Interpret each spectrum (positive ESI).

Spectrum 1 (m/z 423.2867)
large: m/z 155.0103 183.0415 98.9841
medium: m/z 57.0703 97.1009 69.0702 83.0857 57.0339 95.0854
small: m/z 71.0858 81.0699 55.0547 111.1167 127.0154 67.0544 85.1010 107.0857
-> Likely the lipid LPA O-18:1 (C21H43O6P, [M+H]+). (p = 0.75). It comes off at 7.7 min.
Fragment ions: 55.0547: C4H7+; 57.0339: C3H5O+; 57.0703: C4H9+; 69.0702: C5H9+; 71.0858: C5H11+; 81.0699: C6H9+; 83.0857: C6H11+; 95.0854: C7H11+; 97.1009: C7H13+; 98.9841: H4O4P+; 111.1167: C8H15+; 155.0103: C3H8O5P+; 183.0415: C5H12O5P+

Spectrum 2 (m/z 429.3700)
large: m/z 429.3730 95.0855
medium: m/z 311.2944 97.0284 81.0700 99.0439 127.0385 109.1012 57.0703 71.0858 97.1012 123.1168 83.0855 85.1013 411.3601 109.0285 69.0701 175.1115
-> Losses from the precursor: H2O to 411.3601. Fragments with one fitting formula: 123.1168 C9H15+, 109.1012 C8H13+, 109.0285 C6H5O2+, 99.0439 C5H7O2+, 97.1012 C7H13+, 97.0284 C5H5O2+, 95.0855 C7H11+, 85.1013 C6H13+, 83.0855 C6H11+, 81.0700 C6H9+, 71.0858 C5H11+, 69.0701 C5H9+, 57.0703 C4H9+. Candidate ion formulas, none certain: C27H50NaO2+ (score 0.17, explains 94%). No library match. It comes off at 7.7 min.

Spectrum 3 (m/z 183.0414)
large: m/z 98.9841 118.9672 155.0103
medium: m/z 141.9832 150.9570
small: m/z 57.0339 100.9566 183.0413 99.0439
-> Likely formula C5H11O5P ([M+H]+, ion C5H12O5P+). (p = 0.84). It comes off at 7.8 min.
Candidates for C5H11O5P [M+H]+, with the chance of each: 0.18 ethyl oxiran-2-ylmethyl hydrogen phosphate, CCOP(=O)(O)OCC1CO1; 0.09 CCOP1(=O)OCC(CO)O1 (in silico); 0.03 CCOP1(=O)OCC(O)CO1 (in silico); 0.70 none of these
Fragment ions: 57.0339: C3H5O+; 98.9841: H4O4P+ loss of C5H8O; 155.0103: C3H8O5P+ loss of C2H4; 183.0413: precursor

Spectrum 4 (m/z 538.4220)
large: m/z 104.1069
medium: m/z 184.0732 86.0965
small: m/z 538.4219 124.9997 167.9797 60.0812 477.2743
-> Likely formula C28H60NO6P ([M+H]+, ion C28H61NO6P+). (p = 0.87). It comes off at 7.7 min.
Fragment ions: 60.0812: C3H10N+; 86.0965: C5H12N+; 104.1069: C5H14NO+; 124.9997: C2H6O4P+; 184.0732: C5H15NO4P+; 538.4219: precursor

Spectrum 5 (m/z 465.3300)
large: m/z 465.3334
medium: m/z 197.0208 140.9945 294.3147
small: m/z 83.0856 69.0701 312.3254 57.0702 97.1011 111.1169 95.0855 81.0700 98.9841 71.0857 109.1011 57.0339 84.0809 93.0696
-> Fragments with one fitting formula: 111.1169 C8H15+, 109.1011 C8H13+, 97.1011 C7H13+, 95.0855 C7H11+, 93.0696 C7H9+, 84.0809 C5H10N+, 83.0856 C6H11+, 81.0700 C6H9+, 71.0857 C5H11+, 69.0701 C5H9+, 57.0702 C4H9+, 57.0339 C3H5O+. No formula scored well. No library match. It comes off at 7.7 min.

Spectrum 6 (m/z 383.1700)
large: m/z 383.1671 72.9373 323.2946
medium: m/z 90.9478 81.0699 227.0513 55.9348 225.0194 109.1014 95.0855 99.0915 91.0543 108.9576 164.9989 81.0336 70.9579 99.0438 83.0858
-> Fragments with one fitting formula: 109.1014 C8H13+, 99.0915 C5H11N2+, 99.0438 C5H7O2+, 95.0855 C7H11+, 91.0543 C7H7+, 83.0858 C6H11+, 81.0699 C6H9+, 81.0336 C5H5O+. No formula scored well. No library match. It comes off at 7.7 min.

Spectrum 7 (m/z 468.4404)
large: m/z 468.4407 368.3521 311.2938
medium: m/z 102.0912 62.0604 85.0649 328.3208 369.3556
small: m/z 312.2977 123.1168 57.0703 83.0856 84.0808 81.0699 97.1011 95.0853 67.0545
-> Likely CCCCCCCCCCCCCCCCCC(=O)OCCN1C(C)(C)CC(O)CC1(C)C or a close isomer (C29H57NO3, [M+H]+). (p = 0.71). It comes off at 7.8 min.
Candidates for C29H57NO3 [M+H]+, with the chance of each: 0.71 CCCCCCCCCCCCCCCCCC(=O)OCCN1C(C)(C)CC(O)CC1(C)C; 0.29 none of these
Fragment ions: 57.0703: C4H9+; 62.0604: C2H8NO+; 81.0699: C6H9+; 83.0856: C6H11+; 84.0808: C5H10N+; 85.0649: C5H9O+; 102.0912: C5H12NO+; 123.1168: C9H15+; 311.2938: C20H39O2+; 328.3208: C20H42NO2+; 368.3521: C23H46NO2+; 468.4407: precursor

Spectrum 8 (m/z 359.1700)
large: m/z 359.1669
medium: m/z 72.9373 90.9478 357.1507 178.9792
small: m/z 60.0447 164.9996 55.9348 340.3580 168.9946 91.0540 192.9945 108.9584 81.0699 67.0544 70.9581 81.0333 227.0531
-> Reads as iron adduct ion (FeC17H35O2S+). (p = 0.77). It comes off at 7.8 min.

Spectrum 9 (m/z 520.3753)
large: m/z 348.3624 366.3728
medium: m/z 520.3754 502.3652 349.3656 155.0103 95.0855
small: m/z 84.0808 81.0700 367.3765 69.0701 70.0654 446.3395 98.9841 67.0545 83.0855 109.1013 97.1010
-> Likely the lipid LPC O-19:2 (C27H54NO6P, [M+H]+). (p = 0.77). It comes off at 7.8 min.
Fragment ions: 67.0545: C5H7+; 69.0701: C5H9+; 70.0654: C4H8N+; 81.0700: C6H9+; 83.0855: C6H11+; 84.0808: C5H10N+; 95.0855: C7H11+; 97.1010: C7H13+; 98.9841: H4O4P+; 109.1013: C8H13+; 155.0103: C3H8O5P+; 348.3624: C24H46N+; 366.3728: C24H48NO+; 446.3395: C24H49NO4P+ loss of C3H6O2; 502.3652: C27H53NO5P+ loss of H2O; 520.3754: precursor

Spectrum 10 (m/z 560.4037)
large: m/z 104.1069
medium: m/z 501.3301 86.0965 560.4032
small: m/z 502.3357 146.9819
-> Likely the lipid LPC O-20:0 (C28H60NO6P, [M+Na]+). (p = 0.77). It comes off at 7.7 min.
Fragment ions: 86.0965: C5H12N+; 104.1069: C5H14NO+; 501.3301: C25H51NaO6P+ loss of C3H9N; 560.4032: precursor

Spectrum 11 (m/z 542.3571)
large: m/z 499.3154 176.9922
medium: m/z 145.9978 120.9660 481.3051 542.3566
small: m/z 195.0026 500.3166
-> Likely the lipid LPE O-22:2 (C27H54NO6P, [M+Na]+). (p = 0.82). It comes off at 7.7 min.
Fragment ions: 145.9978: C2H6NNaO3P+; 176.9922: C3H7NaO5P+; 195.0026: C3H9NaO6P+; 481.3051: C25H47NaO5P+ loss of C2H7NO; 499.3154: C25H49NaO6P+ loss of C2H5N; 542.3566: precursor

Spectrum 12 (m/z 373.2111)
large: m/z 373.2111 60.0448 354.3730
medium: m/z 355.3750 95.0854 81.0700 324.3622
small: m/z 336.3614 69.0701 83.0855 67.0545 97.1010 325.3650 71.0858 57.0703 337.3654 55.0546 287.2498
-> Fragments with one fitting formula: 97.1010 C7H13+, 95.0854 C7H11+, 83.0855 C6H11+, 81.0700 C6H9+, 69.0701 C5H9+, 67.0545 C5H7+, 60.0448 C2H6NO+. No formula scored well. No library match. It comes off at 7.7 min.

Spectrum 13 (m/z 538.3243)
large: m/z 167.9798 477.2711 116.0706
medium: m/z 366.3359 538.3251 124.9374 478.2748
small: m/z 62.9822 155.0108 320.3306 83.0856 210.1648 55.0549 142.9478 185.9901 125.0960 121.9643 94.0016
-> Fragments with one fitting formula: 116.0706 C5H10NO2+. Candidate ion formulas, none certain: C29H45N3NaO5+ (score 0.10, explains 70%). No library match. It comes off at 7.6 min.

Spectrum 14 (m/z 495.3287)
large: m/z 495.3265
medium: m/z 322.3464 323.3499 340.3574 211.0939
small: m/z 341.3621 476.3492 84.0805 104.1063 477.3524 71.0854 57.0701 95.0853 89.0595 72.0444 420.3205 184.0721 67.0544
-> Fragments with one fitting formula: 104.1063 C5H14NO+, 95.0853 C7H11+, 89.0595 C4H9O2+, 84.0805 C5H10N+, 72.0444 C3H6NO+, 71.0854 C5H11+, 67.0544 C5H7+, 57.0701 C4H9+. No formula scored well. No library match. It comes off at 7.8 min.

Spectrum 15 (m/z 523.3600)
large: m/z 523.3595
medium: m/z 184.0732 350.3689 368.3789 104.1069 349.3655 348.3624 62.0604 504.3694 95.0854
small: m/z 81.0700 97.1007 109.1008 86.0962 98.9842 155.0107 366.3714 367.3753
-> Fragments with one fitting formula: 109.1008 C8H13+, 104.1069 C5H14NO+, 97.1007 C7H13+, 95.0854 C7H11+, 86.0962 C5H12N+, 81.0700 C6H9+, 62.0604 C2H8NO+. No formula scored well. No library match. It comes off at 7.7 min.

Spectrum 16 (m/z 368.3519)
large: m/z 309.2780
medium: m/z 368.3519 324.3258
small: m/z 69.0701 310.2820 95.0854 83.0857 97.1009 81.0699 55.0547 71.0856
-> A weak lead: FA 18:1 ester of choline, C23H46NO2, [M]+. (p = 0.64). It comes off at 7.7 min.
Fragment ions: 69.0701: C5H9+; 81.0699: C6H9+; 83.0857: C6H11+; 95.0854: C7H11+; 97.1009: C7H13+; 309.2780: C20H37O2+ loss of C3H9N; 324.3258: C21H42NO+ loss of C2H4O; 368.3519: precursor

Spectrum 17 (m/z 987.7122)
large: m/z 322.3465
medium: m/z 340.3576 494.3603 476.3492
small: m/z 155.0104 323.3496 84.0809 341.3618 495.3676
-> A weak lead: LPE O-20:1, C25H52NO6P, [2M+H]+. Another ion of the same compound would help confirm this. (p = 0.64). It comes off at 7.6 min.
Fragment ions: 84.0809: C5H10N+; 155.0104: C3H8O5P+; 322.3465: C22H44N+; 340.3576: C22H46NO+; 476.3492: C25H51NO5P+; 494.3603: C25H53NO6P+; 495.3676: C29H51O6+

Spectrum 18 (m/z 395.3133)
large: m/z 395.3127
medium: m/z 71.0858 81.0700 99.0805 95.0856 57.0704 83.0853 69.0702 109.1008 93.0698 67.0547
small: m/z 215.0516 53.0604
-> Candidate ion formulas, none certain: C24H43O4+ (score 0.52, explains 88%). Top candidate: [M+H]+ of C24H42O4. Under C24H43O4+: fragment formulas: 109.1008 C8H13+, 99.0805 C6H11O+, 95.0856 C7H11+, 93.0698 C7H9+, 83.0853 C6H11+, 81.0700 C6H9+, 71.0858 C5H11+, 69.0702 C5H9+, 67.0547 C5H7+, 57.0704 C4H9+. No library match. It comes off at 7.7 min.

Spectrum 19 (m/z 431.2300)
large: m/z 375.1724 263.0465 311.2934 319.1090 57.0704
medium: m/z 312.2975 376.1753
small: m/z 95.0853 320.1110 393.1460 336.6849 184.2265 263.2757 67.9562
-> Fragments with one fitting formula: 95.0853 C7H11+, 57.0704 C4H9+. No formula scored well. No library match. It comes off at 7.7 min.

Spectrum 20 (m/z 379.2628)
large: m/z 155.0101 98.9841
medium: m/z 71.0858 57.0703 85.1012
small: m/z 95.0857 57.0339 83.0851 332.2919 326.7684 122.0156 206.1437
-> Fragments with one fitting formula: 95.0857 C7H11+, 85.1012 C6H13+, 71.0858 C5H11+, 57.0703 C4H9+, 57.0339 C3H5O+. No formula scored well. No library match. It comes off at 7.7 min.

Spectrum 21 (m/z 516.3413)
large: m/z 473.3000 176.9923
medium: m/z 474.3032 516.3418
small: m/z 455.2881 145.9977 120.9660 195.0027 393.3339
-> Likely the lipid LPE O-20:1 (C25H52NO6P, [M+Na]+). (p = 0.73). It comes off at 7.6 min.
Fragment ions: 145.9977: C2H6NNaO3P+; 176.9923: C3H7NaO5P+; 195.0027: C3H9NaO6P+; 455.2881: C23H45NaO5P+ loss of C2H7NO; 473.3000: C23H47NaO6P+ loss of C2H5N; 516.3418: precursor

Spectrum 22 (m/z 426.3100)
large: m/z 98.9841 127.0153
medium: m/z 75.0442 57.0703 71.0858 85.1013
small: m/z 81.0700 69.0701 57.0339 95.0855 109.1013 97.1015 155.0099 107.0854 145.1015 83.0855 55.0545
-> Fragments with one fitting formula: 109.1013 C8H13+, 107.0854 C8H11+, 97.1015 C7H13+, 95.0855 C7H11+, 85.1013 C6H13+, 81.0700 C6H9+, 75.0442 C3H7O2+, 71.0858 C5H11+, 69.0701 C5H9+, 57.0703 C4H9+, 57.0339 C3H5O+. No formula scored well. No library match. It comes off at 7.8 min.

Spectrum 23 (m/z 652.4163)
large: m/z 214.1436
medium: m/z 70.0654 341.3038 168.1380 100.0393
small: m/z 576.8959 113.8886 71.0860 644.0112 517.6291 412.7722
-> Fragments with one fitting formula: 168.1380 C10H18NO+, 100.0393 C4H6NO2+, 70.0654 C4H8N+. Candidate ion formulas, none certain: C32H63NO10P+ (score 0.45, explains 75%); C34H58N3O9+ (score 0.24, explains 75%). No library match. It comes off at 7.6 min.

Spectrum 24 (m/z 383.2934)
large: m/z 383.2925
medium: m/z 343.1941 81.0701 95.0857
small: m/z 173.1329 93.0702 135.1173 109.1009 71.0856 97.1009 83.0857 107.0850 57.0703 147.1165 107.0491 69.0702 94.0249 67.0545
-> Tentative composition C26H39O2+. (p = 0.70). It comes off at 7.8 min.
Fragment ions: 57.0703: C4H9+; 67.0545: C5H7+; 69.0702: C5H9+; 71.0856: C5H11+; 81.0701: C6H9+; 83.0857: C6H11+; 93.0702: C7H9+; 95.0857: C7H11+; 97.1009: C7H13+; 107.0491: C7H7O+; 107.0850: C8H11+; 109.1009: C8H13+; 135.1173: C10H15+; 147.1165: C11H15+; 173.1329: C13H17+; 383.2925: precursor

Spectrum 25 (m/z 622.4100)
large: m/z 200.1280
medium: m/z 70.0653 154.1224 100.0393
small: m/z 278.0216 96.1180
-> Candidate ion formulas, none certain: C38H56NO6+ (score 0.55, explains 93%). Under C38H56NO6+: fragment formulas: 200.1280 C10H18NO3+, 154.1224 C9H16NO+, 100.0393 C4H6NO2+, 70.0653 C4H8N+. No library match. It comes off at 7.7 min.

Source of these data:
Organism: Homo sapiens
Instrument: Q Exactive
Sample: method: C18 reverse phase, positive mode, Q Exactive; treatment: sleep restriction/sleep loss; extract: ethanol-water (9:1); time: visit 1; material: stool
Project: ONR Primary - Stool
